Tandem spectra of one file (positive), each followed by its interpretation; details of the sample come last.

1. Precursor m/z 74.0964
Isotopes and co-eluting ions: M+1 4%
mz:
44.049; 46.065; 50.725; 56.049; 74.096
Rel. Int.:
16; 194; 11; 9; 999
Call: Ion formula C4H12N+; adduct and structure open. Likely class: Organonitrogen compounds. Possibly formed in the source. (p = 1.00). RT 7.6 min. Energy setting: 35.
Peak assignments: 44.049 C2H6N+ (loss of C2H6) | 46.065 C2H8N+ (loss of C2H4) | 74.096 C4H12N+ precursor

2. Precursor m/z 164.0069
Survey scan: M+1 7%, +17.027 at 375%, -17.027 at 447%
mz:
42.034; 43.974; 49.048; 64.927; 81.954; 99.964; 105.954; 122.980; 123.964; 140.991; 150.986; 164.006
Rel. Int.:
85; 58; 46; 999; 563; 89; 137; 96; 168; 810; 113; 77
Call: Reads as inorganic or metal-containing ion. (p = 0.80). RT 7.8 min. Energy setting: 35.

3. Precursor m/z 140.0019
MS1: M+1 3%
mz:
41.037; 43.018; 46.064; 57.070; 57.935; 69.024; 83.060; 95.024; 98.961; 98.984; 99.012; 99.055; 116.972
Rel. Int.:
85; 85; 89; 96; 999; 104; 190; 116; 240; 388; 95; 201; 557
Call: Reads as inorganic or metal-containing ion. (p = 0.80). RT 7.4 min. Energy setting: 35.

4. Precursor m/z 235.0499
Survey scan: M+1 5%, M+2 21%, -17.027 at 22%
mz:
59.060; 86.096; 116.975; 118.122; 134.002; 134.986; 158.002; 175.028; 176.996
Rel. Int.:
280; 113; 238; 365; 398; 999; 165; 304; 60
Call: Neutral losses: C2H4O2 to 175.028. Low-mass fragments fit 59.060 C2H7N2+. RT 7.5 min. Energy setting: 35.

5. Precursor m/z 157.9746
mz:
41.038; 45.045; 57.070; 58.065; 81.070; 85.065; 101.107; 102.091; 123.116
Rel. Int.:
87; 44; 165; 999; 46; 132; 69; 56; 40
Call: Unknown. The spectrum may be mixed. RT 7.4 min. Energy setting: 35.

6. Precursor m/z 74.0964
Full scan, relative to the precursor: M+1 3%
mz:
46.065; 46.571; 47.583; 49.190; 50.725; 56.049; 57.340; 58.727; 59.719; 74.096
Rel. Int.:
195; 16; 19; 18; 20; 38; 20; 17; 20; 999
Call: Ion formula C4H12N+; adduct and structure open. Likely class: Organonitrogen compounds. Possibly formed in the source. (p = 1.00). RT 7.7 min. Energy setting: 35.
Peak assignments: 46.065 C2H8N+ (loss of C2H4) | 74.096 C4H12N+ precursor

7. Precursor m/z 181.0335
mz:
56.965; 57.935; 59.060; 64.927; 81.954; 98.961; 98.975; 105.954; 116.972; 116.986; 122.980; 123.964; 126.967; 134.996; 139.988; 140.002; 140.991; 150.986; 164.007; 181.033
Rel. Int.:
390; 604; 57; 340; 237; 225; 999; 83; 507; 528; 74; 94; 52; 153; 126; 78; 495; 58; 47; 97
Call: Reads as inorganic or metal-containing ion. (p = 0.80) The spectrum may be mixed. RT 7.4 min. Energy setting: 35.

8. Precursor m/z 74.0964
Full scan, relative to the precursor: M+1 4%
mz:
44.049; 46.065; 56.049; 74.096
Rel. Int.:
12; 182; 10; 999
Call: Ion formula C4H12N+; adduct and structure open. Likely class: Organonitrogen compounds. Possibly formed in the source. (p = 1.00). RT 7.6 min. Energy setting: 35.
Peak assignments: 44.049 C2H6N+ (loss of C2H6) | 46.065 C2H8N+ (loss of C2H4) | 74.096 C4H12N+ precursor

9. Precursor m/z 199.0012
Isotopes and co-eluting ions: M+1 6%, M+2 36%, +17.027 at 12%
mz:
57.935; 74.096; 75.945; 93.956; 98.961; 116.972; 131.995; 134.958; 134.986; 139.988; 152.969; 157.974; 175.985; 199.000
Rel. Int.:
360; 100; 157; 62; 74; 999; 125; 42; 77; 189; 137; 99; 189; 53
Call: Reads as inorganic or metal-containing ion. (p = 0.80). RT 7.5 min. Energy setting: 35.

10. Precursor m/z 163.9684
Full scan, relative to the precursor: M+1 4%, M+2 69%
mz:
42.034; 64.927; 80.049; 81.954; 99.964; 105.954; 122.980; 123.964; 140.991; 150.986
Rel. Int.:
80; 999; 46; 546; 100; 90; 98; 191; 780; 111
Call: Reads as inorganic or metal-containing ion. (p = 0.80). RT 7.4 min. Energy setting: 35.

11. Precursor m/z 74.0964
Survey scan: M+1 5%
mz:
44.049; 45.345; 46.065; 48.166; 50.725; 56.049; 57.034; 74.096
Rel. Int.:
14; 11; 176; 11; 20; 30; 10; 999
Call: Ion formula C4H12N+; adduct and structure open. Possibly formed in the source. (p = 1.00). RT 7.5 min. Energy setting: 35.
Peak assignments: 44.049 C2H6N+ (loss of C2H6) | 46.065 C2H8N+ (loss of C2H4) | 74.096 C4H12N+ precursor

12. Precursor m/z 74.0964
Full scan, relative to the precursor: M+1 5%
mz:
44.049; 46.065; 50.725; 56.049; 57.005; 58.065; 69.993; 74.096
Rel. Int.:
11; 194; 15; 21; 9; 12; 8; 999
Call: Ion formula C4H12N+; adduct and structure open. Possibly formed in the source. (p = 1.00). RT 7.4 min. Energy setting: 35.
Peak assignments: 44.049 C2H6N+ (loss of C2H6) | 46.065 C2H8N+ (loss of C2H4) | 58.065 C3H8N+ (loss of CH4) | 74.096 C4H12N+ precursor

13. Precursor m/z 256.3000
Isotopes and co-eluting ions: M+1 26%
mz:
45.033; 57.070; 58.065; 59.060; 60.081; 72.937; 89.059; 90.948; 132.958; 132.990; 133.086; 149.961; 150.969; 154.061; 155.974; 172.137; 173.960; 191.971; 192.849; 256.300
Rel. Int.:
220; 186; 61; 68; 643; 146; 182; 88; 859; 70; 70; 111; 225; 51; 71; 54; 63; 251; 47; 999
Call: Ion formula C17H38N+; adduct and structure open. Some main peaks are unassigned, so the spectrum may be mixed. RT 7.5 min. Energy setting: 35.

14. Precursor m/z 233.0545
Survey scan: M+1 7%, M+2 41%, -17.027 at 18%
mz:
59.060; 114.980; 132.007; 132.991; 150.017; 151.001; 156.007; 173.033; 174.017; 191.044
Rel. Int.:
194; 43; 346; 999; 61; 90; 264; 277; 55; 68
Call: Neutral losses: C2H4O2 to 173.033. Low-mass fragments fit 59.060 C2H7N2+. RT 7.5 min. Energy setting: 35.

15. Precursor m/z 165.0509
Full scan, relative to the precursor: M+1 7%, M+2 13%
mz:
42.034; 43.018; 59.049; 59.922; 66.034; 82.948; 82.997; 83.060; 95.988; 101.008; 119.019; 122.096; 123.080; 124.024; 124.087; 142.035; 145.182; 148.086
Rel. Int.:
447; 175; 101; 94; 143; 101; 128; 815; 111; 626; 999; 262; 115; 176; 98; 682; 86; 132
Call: Low-mass fragments fit 59.049 C3H7O+, 43.018 C2H3O+. RT 7.4 min. Energy setting: 35.

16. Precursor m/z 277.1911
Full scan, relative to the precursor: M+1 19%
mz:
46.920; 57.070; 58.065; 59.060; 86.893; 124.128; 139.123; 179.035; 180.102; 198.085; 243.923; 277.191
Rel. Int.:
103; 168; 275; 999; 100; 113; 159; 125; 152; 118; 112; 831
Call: Best ion formula, uncertain: C16H25N2O2+. This scan alone may not settle the call. (p = 0.75). RT 7.8 min. Energy setting: 35.
Peak assignments: 57.070 C4H9+ | 58.065 C3H8N+ | 59.060 C2H7N2+ | 139.123 C8H15N2+ | 180.102 C10H14NO2+ (loss of C6H11N) | 277.191 C16H25N2O2+ precursor

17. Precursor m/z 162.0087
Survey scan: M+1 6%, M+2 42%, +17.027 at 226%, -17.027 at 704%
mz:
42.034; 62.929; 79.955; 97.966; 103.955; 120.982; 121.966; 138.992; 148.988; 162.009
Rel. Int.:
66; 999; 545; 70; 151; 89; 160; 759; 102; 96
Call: Reads as inorganic or metal-containing ion. (p = 0.80). RT 7.4 min. Energy setting: 35.

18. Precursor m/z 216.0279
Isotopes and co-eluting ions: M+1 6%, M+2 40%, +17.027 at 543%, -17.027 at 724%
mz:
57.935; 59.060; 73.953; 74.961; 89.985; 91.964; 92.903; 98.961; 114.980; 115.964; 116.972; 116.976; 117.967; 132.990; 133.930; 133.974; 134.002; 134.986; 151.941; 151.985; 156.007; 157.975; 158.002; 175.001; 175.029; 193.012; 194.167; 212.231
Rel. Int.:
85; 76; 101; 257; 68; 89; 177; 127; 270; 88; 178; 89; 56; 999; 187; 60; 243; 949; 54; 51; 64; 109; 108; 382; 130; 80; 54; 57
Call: Reads as inorganic or metal-containing ion. (p = 0.80). RT 7.6 min. Energy setting: 35.

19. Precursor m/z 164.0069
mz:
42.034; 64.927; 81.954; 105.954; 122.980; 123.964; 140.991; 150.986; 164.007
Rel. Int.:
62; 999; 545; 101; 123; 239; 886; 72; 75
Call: Reads as inorganic or metal-containing ion. (p = 0.80) The spectrum may be mixed. RT 7.4 min. Energy setting: 35.

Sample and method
Organism or sample type: Homo sapiens
Acquired on: Thermo Orbitrap Fusion Lumos Tribrid
Method: HILIC positive mode
Treatment: rapamycin (mTOR inhibitor)
Material: CAR-T cells
Health: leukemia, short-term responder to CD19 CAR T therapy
Sample metadata: outcome: Short term responders
Project: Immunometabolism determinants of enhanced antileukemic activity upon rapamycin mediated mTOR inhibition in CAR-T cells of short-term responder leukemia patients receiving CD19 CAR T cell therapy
